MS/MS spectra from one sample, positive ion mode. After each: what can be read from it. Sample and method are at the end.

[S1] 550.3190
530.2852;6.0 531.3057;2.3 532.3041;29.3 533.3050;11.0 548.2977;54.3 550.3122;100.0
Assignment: Best ion formula, uncertain: C31H45NNaO6+. A better scan would help confirm this. Retention 6.6 min.

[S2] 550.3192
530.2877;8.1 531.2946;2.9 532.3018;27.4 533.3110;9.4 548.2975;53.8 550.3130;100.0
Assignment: Losses from the precursor: H2O to 532.3018. Formula candidates: C33H44NO6+ 0.33. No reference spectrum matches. Retention 6.5 min.

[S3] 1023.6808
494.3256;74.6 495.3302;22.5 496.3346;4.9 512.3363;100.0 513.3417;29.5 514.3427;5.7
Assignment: Best ion formula, uncertain: C62H91N2O10+. Likely class: Steroids and steroid derivatives. Retention 7.4 min.
Candidates for C31H45NO5 [2M+H]+, with the chance of each: CC(CCC(=O)Nc1ccc(O)c(C(=O)O)c1)C1CCC2C3CCC4CC(O)CCC4(C)C3CCC12C (in silico), p=0.19; other, p=0.81
Peaks: 512.3363 = C24H50NO10+; 494.3256 = C24H48NO9+

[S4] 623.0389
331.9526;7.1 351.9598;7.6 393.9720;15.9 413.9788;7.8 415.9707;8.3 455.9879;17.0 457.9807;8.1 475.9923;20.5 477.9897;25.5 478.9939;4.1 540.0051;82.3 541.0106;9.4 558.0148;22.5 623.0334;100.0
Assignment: Likely inorganic or metal-containing ion. A better scan would help confirm this. Retention 7.0 min.

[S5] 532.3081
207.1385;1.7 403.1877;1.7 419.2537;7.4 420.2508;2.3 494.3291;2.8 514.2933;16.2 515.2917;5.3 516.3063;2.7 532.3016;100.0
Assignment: The ion is C31H43NNaO5+. This ion alone may not settle the call. Retention 7.5 min.

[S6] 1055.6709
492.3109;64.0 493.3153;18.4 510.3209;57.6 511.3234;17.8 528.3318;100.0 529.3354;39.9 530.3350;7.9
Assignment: The ion is C62H91N2O12+. Retention 6.5 min.

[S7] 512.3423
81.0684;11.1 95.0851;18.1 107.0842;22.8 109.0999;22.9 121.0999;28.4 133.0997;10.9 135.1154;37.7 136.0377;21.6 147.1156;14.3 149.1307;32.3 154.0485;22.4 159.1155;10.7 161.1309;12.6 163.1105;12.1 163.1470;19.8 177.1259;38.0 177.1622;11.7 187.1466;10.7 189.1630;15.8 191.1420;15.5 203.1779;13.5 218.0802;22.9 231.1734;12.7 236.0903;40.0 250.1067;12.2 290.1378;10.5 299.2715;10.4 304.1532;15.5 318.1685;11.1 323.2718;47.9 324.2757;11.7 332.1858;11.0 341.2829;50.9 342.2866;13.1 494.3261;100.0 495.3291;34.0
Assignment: The ion is C31H46NO5+. Likely class: Steroids and steroid derivatives. Retention 7.4 min.
Peaks: 323.2718 = C24H35+; 318.1685 = C18H24NO4+; 304.1532 = C17H22NO4+; 299.2715 = C22H35+; 236.0903 = C12H14NO4+; 231.1734 = C16H23O+; 218.0802 = C12H12NO3+; 203.1779 = C15H23+; 191.1420 = C13H19O+; 189.1630 = C14H21+; 187.1466 = C14H19+; 177.1622 = C13H21+; 177.1259 = C12H17O+; 163.1470 = C12H19+; 163.1105 = C11H15O+; 161.1309 = C12H17+; 159.1155 = C12H15+; 154.0485 = C7H8NO3+; 149.1307 = C11H17+; 147.1156 = C11H15+; 136.0377 = C7H6NO2+; 135.1154 = C10H15+; 133.0997 = C10H13+; 121.0999 = C9H13+; 109.0999 = C8H13+; 107.0842 = C8H11+; 95.0851 = C7H11+; 81.0684 = C6H9+

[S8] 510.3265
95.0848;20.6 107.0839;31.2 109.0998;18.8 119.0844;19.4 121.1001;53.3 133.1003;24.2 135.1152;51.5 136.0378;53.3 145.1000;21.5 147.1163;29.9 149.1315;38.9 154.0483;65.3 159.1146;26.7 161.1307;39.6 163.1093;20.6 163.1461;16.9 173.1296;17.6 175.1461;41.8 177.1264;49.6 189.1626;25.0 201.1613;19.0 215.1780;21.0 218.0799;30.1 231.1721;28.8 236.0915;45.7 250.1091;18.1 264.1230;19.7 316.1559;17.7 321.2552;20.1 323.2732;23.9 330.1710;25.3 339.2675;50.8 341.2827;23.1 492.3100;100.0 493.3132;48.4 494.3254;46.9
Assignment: Best ion formula, uncertain: C31H44NO5+. Retention 7.5 min.
Candidates for C31H45NO6 [M+H-H2O]+, with the chance of each: CC(CCC(=O)Nc1ccc(O)c(C(=O)O)c1)C1CCC2C3C(O)CC4CC(O)CCC4(C)C3CCC12C, p=0.14; other, p=0.86
Peaks: 321.2552 = C24H33+; 231.1721 = C16H23O+; 218.0799 = C12H12NO3+; 215.1780 = C16H23+; 201.1613 = C15H21+; 189.1626 = C14H21+; 177.1264 = C12H17O+; 175.1461 = C13H19+; 163.1461 = C12H19+; 163.1093 = C11H15O+; 161.1307 = C12H17+; 159.1146 = C12H15+; 154.0483 = C7H8NO3+; 149.1315 = C11H17+; 147.1163 = C11H15+; 145.1000 = C11H13+; 136.0378 = C7H6NO2+; 135.1152 = C10H15+; 133.1003 = C10H13+; 121.1001 = C9H13+; 119.0844 = C9H11+; 109.0998 = C8H13+; 107.0839 = C8H11+; 95.0848 = C7H11+

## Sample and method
Sample origin: Homo sapiens
Instrument: maXis
Material: feces
Clinical group: Crohn's disease
Title: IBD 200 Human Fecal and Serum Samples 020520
